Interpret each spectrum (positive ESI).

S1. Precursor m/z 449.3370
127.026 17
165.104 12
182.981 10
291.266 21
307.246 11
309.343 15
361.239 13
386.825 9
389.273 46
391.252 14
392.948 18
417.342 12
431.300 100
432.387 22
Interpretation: Tentative composition C26H45N2O4+. A better scan would help confirm this. RT = 11.4 min

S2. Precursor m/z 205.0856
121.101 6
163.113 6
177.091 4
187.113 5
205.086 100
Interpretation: Tentative composition C12H13O3+. RT = 11.5 min

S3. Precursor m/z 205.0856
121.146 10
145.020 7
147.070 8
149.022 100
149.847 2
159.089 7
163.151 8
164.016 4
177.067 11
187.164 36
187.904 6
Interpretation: Ion formula C12H13O3+; adduct and structure open. A better scan would help confirm this. RT = 11.5 min

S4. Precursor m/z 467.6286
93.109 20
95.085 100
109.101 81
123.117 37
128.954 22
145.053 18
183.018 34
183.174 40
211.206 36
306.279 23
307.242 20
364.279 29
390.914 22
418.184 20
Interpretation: Small ions: 123.117 C9H15+, 109.101 C8H13+, 95.085 C7H11+. RT = 11.5 min

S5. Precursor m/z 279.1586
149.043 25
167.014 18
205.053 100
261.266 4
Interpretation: Tentative composition C16H23O4+. Much of the strong signal is not assigned to this ion. RT = 11.6 min

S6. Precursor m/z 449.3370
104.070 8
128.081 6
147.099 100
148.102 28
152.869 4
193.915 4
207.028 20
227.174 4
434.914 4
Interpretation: Tentative composition C26H45N2O4+. A better scan would help confirm this. Much of the strong signal is not assigned to this ion. RT = 11.6 min

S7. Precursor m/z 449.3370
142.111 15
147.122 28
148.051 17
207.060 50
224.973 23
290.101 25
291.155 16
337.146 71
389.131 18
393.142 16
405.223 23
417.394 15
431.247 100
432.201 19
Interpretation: Tentative composition C26H45N2O4+. A better scan would help confirm this. Much of the strong signal is not assigned to this ion. RT = 11.6 min

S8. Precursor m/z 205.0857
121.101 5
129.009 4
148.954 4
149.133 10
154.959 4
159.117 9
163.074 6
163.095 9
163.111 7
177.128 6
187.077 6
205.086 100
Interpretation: Tentative composition C12H13O3+. RT = 11.7 min

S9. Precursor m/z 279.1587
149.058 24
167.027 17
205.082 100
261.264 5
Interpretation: Tentative composition C16H23O4+. Much of the strong signal is not assigned to this ion. RT = 11.7 min

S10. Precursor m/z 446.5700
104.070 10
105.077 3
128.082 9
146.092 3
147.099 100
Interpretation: Likely siloxane background ion. A better scan would help confirm this. Estimated probability 0.93. RT = 11.7 min

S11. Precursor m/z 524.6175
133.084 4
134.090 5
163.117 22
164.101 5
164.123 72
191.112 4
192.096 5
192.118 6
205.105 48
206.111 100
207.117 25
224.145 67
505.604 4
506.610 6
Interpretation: Likely inorganic or metal-containing ion. A better scan would help confirm this. Estimated probability 0.78. RT = 11.7 min

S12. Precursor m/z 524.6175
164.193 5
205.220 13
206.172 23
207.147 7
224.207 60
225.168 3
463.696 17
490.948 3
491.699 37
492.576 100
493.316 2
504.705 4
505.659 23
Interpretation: Likely inorganic or metal-containing ion. A better scan would help confirm this. Estimated probability 0.78. RT = 11.7 min

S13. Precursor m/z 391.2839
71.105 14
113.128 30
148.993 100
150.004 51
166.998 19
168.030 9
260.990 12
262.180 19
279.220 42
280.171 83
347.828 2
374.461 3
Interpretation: Tentative composition C24H39O4+. A better scan would help confirm this. Much of the strong signal is not assigned to this ion. RT = 11.8 min

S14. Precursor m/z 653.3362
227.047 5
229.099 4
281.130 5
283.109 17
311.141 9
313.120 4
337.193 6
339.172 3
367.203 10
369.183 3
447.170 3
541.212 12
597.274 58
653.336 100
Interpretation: Precursor loses C4H8 to 597.274. Formula candidates: C34H55O8P2+ (score 0.63, explains 100%). The first would be C34H54O8P2 as [M+H]+. Assuming C34H55O8P2+: fragment formulas: 597.274 C30H47O8P2+, 541.212 C26H39O8P2+, 447.170 C20H33O7P2+, 369.183 C19H30O5P+, 367.203 C20H32O4P+, 339.172 C18H28O4P+, 337.193 C19H30O3P+, 313.120 C15H22O5P+, 311.141 C16H24O4P+, 283.109 C14H20O4P+, 281.130 C15H22O3P+, 229.099 C11H18O3P+, 227.047 C10H12O4P+. RT = 11.8 min

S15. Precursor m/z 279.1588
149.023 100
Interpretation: C16H23O4+; most likely C16H22O4 as [M+H]+. No structure assigned. Class: Benzene and substituted derivatives. Estimated probability 0.81. RT = 11.9 min.
Fragment ions: m/z 149.023 C8H5O3+ (C8H18O lost)
Possible structures for C16H22O4 [M+H]+ (probability): Dibutyl phthalate, CCCCOC(=O)c1ccccc1C(=O)OCCCC 0.30 | Diisobutyl phthalate, CC(C)COC(=O)c1ccccc1C(=O)OCC(C)C 0.06 | Octyl hydrogen phthalate, CCCCCCCCOC(=O)c1ccccc1C(=O)O 0.06 | none of these 0.58

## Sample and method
Instrument: LTQ Velos ETD
Method: LC-MS/MS lipidomics, positive mode
Run type: pooled QC
Dataset: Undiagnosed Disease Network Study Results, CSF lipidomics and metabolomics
